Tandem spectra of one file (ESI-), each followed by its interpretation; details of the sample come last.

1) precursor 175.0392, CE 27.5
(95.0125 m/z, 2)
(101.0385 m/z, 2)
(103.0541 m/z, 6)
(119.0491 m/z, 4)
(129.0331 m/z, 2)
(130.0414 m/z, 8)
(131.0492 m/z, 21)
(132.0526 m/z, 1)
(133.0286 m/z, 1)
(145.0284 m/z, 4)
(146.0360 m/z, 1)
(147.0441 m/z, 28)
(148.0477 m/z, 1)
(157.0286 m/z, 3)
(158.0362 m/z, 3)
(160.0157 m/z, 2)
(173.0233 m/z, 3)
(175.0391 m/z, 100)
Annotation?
Losses from the precursor: H2O to 157.0286, CO to 147.0441, CH2O to 145.0284, CO2 to 131.0492. Fragments with one fitting formula: 130.0414 C7H4N3-. Formula: undetermined. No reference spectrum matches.

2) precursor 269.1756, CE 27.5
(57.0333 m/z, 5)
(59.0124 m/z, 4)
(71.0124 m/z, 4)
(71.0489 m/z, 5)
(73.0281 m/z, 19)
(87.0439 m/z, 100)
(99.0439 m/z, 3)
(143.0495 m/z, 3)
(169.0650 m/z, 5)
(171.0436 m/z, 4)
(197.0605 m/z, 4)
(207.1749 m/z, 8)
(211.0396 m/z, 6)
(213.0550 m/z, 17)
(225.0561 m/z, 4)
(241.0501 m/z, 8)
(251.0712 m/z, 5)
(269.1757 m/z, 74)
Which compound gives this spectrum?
Likely formula C15H26O4 ([M-H]-, ion C15H25O4-).

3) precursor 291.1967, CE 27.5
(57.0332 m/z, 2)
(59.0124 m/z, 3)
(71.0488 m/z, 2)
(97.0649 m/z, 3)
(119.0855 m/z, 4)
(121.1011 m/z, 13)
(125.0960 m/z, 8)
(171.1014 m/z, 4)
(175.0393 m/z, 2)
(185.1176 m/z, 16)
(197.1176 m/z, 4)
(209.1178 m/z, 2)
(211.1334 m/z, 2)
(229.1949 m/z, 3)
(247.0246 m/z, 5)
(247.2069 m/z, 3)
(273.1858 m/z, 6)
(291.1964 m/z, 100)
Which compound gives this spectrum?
Losses from the precursor: H2O to 273.1858, CO2 to 247.2069. Formula: undetermined. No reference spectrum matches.

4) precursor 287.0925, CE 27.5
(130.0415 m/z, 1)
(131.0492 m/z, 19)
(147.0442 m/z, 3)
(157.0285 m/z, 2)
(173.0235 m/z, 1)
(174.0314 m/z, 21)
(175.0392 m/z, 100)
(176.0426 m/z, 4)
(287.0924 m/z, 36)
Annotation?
Likely formula C16H16O5 ([M-H]-, ion C16H15O5-).

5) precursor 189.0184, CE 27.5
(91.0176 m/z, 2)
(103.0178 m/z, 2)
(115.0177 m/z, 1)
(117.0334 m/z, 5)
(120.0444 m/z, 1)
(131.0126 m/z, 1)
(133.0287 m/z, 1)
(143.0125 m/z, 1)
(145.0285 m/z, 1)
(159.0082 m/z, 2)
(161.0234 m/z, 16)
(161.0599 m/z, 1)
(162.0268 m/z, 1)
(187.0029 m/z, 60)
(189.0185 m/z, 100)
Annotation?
Losses from the precursor: CO to 161.0234. Ranked ion formulas (unconfirmed): C5H6ClN4O2- 0.54. The first would be C5H7ClN4O2 as [M-H]-. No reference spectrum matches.

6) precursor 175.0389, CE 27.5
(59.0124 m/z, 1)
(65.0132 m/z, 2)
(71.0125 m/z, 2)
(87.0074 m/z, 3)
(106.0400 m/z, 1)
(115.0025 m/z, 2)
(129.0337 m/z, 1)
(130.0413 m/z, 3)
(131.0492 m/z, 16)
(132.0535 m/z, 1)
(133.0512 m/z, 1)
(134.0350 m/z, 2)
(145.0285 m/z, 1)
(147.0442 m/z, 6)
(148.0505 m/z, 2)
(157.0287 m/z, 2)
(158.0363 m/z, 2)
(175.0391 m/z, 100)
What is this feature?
Losses from the precursor: H2O to 157.0287, CO to 147.0442, CO2 to 131.0492. Fragments with one fitting formula: 130.0413 C7H4N3-. Ranked ion formulas (unconfirmed): C4H8N4O2P- 0.08. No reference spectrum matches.

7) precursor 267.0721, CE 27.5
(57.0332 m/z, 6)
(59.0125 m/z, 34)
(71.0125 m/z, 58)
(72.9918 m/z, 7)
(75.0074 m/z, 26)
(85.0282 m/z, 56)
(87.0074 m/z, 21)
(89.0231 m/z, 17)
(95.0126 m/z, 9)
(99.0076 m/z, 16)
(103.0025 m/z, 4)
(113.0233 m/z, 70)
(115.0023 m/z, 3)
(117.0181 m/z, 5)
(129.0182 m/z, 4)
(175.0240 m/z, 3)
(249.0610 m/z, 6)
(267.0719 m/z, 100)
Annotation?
Ion formula probably C9H15O9-. The call may need more than this one scan.

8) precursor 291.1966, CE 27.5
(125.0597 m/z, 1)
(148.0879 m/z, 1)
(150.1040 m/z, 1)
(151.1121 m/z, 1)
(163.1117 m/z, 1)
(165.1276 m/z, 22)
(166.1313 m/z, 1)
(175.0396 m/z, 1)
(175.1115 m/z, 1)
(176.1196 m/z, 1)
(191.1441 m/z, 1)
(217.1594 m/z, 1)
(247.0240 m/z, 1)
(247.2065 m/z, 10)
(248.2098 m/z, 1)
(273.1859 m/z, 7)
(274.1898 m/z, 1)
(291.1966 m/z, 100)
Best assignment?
Ion formula probably C18H27O3-. The call may need more than this one scan.

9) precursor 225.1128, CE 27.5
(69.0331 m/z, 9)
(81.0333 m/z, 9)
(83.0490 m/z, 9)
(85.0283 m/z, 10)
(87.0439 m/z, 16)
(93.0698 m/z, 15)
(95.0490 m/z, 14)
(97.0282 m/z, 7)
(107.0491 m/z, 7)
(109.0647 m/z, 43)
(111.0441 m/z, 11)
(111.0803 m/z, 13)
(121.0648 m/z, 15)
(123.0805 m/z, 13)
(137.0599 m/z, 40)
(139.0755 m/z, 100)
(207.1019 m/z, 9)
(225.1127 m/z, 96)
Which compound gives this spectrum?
Likely formula C12H18O4 ([M-H]-, ion C12H17O4-).

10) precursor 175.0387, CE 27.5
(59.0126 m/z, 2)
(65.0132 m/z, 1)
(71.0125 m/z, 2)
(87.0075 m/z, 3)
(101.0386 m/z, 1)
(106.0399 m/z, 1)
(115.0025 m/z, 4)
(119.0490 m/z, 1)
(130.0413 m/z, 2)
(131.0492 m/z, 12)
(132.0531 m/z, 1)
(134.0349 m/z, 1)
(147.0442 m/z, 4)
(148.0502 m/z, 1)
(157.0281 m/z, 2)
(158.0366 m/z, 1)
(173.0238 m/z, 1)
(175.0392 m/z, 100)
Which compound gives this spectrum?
Losses from the precursor: H2O to 157.0281, CO to 147.0442, CO2 to 131.0492. Fragments with one fitting formula: 130.0413 C7H4N3-. Formula: undetermined. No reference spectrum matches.

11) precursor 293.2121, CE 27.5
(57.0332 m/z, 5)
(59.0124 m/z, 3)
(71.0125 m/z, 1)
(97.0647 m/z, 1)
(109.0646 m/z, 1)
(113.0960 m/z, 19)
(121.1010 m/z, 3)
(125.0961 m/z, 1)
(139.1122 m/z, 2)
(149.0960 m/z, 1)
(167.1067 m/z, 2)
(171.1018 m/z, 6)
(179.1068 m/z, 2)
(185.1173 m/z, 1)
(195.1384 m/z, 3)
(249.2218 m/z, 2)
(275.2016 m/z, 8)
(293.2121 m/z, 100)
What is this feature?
Ion formula probably C18H29O3-. The call may need more than this one scan.

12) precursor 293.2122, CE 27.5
(57.0332 m/z, 5)
(59.0124 m/z, 5)
(71.0125 m/z, 2)
(71.0489 m/z, 2)
(113.0960 m/z, 13)
(167.1071 m/z, 1) C10H15O2- (C8H14O lost)
(179.1070 m/z, 1) C11H15O2- (C7H14O lost)
(195.1379 m/z, 2)
(209.1539 m/z, 1)
(221.1547 m/z, 3) C14H21O2- (C4H8O lost)
(223.1697 m/z, 3) C14H23O2- (C4H6O lost)
(231.2113 m/z, 2) C17H27- (CH2O3 lost)
(235.1699 m/z, 22) C15H23O2- (C3H6O lost)
(236.1051 m/z, 1)
(236.1736 m/z, 2)
(275.2014 m/z, 21) C18H27O2- (H2O lost)
(276.2040 m/z, 2)
(293.2121 m/z, 100) precursor
Identity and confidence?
Ion formula probably C18H29O3-. The call may need more than this one scan. Confidence 0.72.

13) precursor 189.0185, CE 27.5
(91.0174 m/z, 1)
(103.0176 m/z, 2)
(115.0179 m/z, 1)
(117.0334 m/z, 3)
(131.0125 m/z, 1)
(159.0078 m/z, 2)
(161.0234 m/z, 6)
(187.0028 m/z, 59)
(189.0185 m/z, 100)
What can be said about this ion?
Losses from the precursor: CO to 161.0234. Ranked ion formulas (unconfirmed): C5H6ClN4O2- 0.40. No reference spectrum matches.

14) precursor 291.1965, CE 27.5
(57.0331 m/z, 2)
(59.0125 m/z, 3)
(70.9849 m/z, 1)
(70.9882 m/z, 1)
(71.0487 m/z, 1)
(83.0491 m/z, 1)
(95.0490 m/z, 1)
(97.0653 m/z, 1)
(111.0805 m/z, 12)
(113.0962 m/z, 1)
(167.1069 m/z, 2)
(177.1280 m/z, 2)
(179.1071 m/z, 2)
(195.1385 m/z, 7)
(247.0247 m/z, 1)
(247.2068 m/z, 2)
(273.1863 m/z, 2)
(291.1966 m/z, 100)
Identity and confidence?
Ion formula probably C18H27O3-. The call may need more than this one scan.

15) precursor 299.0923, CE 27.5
(117.0334 m/z, 5)
(145.0285 m/z, 23)
(183.0442 m/z, 4)
(193.0654 m/z, 3) C14H9O- (C3H6O4 lost)
(208.0519 m/z, 5)
(211.0393 m/z, 13) C13H7O3- (C4H8O2 lost)
(221.0600 m/z, 11)
(224.0472 m/z, 7) C14H8O3-•
(227.0344 m/z, 5) C13H7O4- (C4H8O lost)
(238.0267 m/z, 4)
(239.0345 m/z, 42)
(239.0695 m/z, 5)
(248.0475 m/z, 7)
(249.0550 m/z, 9) C16H9O3- (CH6O2 lost)
(255.0298 m/z, 7)
(270.0534 m/z, 5) C15H10O5-•
(284.0330 m/z, 4)
(299.0922 m/z, 100) precursor
What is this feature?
Ion formula probably C17H15O5-. Confidence 0.86.

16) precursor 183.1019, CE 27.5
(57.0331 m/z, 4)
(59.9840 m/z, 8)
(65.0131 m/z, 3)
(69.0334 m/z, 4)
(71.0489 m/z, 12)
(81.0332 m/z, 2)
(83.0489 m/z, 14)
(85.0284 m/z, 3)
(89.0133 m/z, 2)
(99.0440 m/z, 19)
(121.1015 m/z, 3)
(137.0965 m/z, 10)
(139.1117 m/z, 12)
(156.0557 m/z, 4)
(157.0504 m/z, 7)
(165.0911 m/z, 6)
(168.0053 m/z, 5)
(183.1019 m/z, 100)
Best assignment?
Losses from the precursor: H2O to 165.0911, CO2 to 139.1117, CH2O2 to 137.0965. Formula: undetermined. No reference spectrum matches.

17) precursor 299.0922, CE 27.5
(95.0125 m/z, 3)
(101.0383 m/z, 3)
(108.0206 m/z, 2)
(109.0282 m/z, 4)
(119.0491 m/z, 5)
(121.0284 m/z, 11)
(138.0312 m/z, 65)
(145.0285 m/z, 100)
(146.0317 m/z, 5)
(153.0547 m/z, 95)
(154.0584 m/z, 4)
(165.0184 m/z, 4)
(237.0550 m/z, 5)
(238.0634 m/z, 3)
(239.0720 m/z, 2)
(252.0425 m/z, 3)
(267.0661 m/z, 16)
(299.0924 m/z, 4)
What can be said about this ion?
Composition C17H15O5-; not identified further.

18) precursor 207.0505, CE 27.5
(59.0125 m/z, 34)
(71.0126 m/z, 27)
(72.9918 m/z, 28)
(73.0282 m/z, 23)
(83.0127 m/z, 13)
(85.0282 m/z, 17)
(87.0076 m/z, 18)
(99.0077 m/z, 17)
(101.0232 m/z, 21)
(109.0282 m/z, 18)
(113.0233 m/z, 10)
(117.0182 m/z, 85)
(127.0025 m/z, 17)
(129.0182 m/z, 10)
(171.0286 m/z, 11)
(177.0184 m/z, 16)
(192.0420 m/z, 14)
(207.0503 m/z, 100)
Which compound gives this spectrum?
Ion formula probably C7H11O7-. The call may need more than this one scan.

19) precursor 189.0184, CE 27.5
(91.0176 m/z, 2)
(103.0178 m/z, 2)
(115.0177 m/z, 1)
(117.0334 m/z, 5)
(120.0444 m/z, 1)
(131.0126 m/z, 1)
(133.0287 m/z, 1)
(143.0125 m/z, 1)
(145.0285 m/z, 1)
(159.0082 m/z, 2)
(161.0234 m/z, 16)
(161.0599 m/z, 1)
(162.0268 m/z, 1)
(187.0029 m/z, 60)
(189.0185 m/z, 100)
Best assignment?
Losses from the precursor: CO to 161.0234. Ranked ion formulas (unconfirmed): C5H6ClN4O2- 0.54. The first would be C5H7ClN4O2 as [M-H]-. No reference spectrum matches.

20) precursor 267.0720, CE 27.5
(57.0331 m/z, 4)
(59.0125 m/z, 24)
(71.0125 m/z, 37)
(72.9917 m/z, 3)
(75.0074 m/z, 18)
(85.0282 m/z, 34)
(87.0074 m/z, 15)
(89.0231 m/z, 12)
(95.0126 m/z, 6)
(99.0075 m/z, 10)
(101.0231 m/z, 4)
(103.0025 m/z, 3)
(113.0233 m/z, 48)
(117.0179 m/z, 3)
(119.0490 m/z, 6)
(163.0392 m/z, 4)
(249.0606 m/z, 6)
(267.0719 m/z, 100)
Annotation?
Ion formula probably C9H15O9-. The call may need more than this one scan.

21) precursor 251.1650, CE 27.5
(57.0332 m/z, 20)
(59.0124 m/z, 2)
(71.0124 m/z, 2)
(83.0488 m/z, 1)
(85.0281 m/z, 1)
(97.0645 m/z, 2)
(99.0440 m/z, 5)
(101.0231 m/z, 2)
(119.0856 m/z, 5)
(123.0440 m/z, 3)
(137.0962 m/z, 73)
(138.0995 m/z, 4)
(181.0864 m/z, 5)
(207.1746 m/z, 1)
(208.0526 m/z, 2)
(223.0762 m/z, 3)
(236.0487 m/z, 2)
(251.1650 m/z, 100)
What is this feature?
Ion formula probably C15H23O3-. The call may need more than this one scan.

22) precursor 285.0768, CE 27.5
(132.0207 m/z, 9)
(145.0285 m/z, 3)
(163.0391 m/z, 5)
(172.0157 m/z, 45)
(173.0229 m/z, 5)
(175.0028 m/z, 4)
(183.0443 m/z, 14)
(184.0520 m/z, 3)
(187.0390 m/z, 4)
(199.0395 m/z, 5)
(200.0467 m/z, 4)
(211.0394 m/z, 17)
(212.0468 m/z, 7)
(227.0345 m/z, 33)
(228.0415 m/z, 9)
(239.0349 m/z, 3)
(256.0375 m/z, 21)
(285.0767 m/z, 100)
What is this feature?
Composition C16H13O5-; not identified further.

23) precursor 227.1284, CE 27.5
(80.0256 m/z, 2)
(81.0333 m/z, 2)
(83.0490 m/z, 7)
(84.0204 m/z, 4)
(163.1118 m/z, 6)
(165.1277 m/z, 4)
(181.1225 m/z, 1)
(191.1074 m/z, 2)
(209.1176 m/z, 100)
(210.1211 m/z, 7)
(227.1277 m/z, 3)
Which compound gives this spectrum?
Losses from the precursor: H2O to 209.1176. Ranked ion formulas (unconfirmed): C12H19O4- 0.91. The first would be C12H20O4 as [M-H]-. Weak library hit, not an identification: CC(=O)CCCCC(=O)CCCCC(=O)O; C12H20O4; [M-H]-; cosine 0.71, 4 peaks.

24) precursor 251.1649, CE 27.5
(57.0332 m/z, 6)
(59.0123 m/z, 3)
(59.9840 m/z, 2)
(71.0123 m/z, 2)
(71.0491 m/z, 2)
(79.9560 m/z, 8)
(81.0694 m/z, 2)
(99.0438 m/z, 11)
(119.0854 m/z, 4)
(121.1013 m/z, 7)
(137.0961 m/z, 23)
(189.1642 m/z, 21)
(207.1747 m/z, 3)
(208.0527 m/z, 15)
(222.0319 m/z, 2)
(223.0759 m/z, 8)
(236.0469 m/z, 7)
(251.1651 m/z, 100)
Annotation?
Composition C15H23O3-; not identified further.

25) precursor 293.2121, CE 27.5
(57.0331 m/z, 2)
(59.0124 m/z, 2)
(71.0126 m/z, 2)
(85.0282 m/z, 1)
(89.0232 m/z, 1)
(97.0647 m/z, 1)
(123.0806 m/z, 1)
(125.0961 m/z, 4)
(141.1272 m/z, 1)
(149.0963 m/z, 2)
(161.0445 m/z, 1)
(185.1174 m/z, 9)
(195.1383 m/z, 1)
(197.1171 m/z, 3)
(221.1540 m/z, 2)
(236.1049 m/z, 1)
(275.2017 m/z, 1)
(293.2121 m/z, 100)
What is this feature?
Ion formula probably C18H29O3-. The call may need more than this one scan.

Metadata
Source given for the study: Carya illinoinensis
MS platform: Q Exactive
Data set: Reference metabolome of Carya illinoinensis, several tissues, redundant spectra removed
